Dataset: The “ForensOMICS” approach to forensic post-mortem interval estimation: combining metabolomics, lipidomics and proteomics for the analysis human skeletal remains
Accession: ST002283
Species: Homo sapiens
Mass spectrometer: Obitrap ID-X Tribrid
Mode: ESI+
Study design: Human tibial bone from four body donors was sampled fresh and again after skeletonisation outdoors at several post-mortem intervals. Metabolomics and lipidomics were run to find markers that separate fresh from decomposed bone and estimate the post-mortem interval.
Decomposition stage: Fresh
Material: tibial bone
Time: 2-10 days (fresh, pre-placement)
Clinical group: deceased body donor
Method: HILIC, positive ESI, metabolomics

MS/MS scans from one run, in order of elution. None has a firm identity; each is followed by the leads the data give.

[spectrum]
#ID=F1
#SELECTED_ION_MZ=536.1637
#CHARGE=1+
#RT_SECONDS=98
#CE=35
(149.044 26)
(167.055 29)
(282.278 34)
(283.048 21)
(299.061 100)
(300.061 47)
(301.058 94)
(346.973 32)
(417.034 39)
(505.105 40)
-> No annotation.

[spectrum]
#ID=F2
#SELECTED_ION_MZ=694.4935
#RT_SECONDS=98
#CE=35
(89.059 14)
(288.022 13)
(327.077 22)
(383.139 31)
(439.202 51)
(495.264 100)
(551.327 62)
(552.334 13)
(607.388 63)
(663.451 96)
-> Neutral losses: CH5N to 663.451.

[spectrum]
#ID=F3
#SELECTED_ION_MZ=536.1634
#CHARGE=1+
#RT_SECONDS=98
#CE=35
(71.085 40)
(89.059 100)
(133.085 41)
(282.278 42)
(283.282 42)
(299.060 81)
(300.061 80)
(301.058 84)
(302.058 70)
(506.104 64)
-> Reads as siloxane background ion. This scan alone may not settle the call. (p = 0.93)

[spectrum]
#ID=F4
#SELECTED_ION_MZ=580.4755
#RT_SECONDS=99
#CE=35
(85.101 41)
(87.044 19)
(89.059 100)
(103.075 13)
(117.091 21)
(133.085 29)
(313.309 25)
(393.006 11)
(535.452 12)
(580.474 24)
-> Tentative composition C31H66NO8+. (p = 0.87) The spectrum may be mixed.
Assigned peaks: 580.474: C31H66NO8+ precursor; 313.309: C20H41O2+; 117.091: C6H13O2+; 103.075: C5H11O2+; 87.044: C4H7O2+; 85.101: C6H13+
Ranked candidates for C31H62O8 [M+NH4]+: CCCCCCCCCCCCCCCCOCCOCCOCCOCCOCCOCCOCC1CO1 (in silico), p=0.08; CCCCCCCCCCCCCCCCOCCOCCOCC1COCCOCCOCCOCCO1 (in silico), p=0.07; not listed, p=0.85

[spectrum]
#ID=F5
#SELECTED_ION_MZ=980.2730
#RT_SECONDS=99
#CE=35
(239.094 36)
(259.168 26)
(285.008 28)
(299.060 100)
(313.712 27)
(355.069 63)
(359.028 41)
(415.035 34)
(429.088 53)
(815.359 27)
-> Reads as siloxane background ion. This scan alone may not settle the call. (p = 0.93)

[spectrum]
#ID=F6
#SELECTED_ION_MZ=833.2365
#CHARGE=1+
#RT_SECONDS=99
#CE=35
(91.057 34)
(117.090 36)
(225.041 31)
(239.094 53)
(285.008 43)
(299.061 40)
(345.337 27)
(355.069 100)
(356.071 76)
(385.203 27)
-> Reads as siloxane background ion. This scan alone may not settle the call. (p = 0.93)

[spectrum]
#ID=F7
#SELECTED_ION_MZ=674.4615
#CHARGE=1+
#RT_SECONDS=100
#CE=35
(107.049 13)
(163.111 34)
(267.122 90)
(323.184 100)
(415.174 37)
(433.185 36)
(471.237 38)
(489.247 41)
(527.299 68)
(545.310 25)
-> [M+NH4]+ of C39H60O8; best candidate, uncertain: CC(C)(C)c1cc(CCC(=O)OCC(CO)(CO)COC(=O)CCc2cc(C(C)(C)C)c(O)c(C(C)(C)C)c2)cc(C(C)(C)C)c1O. Likely class: Benzene and substituted derivatives. (p = 0.58).
Assigned peaks: 489.247: C27H37O8+ (C12H27N lost); 433.185: C23H29O8+; 323.184: C18H27O5+; 267.122: C14H19O5+; 163.111: C11H15O+; 107.049: C7H7O+
Ranked candidates for C39H60O8 [M+NH4]+: CC(C)(C)c1cc(CCC(=O)OCC(CO)(CO)COC(=O)CCc2cc(C(C)(C)C)c(O)c(C(C)(C)C)c2)cc(C(C)(C)C)c1O, p=0.58; not listed, p=0.42

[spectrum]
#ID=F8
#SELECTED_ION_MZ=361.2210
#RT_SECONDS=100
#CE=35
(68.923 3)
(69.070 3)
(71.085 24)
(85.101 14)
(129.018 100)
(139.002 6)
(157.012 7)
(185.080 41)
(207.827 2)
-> [M+H]+ of C18H32O7, probably Tributyl citrate, CCCCOC(=O)CC(O)(CC(=O)OCCCC)C(=O)OCCCC. Likely class: Carboxylic acids and derivatives. (p = 0.80) The spectrum may be mixed.
Assigned peaks: 185.080: C9H13O4+ (C9H20O3 lost); 157.012: C6H5O5+; 129.018: C5H5O4+; 85.101: C6H13+; 71.085: C5H11+
Ranked candidates for C18H32O7 [M+H]+: Tributyl citrate, CCCCOC(=O)CC(O)(CC(=O)OCCCC)C(=O)OCCCC, p=0.80; tris(2-methylpropyl) 2-hydroxypropane-1,2,3-tricarboxylate, CC(C)COC(=O)CC(O)(CC(=O)OCC(C)C)C(=O)OCC(C)C, p=0.05; not listed, p=0.15
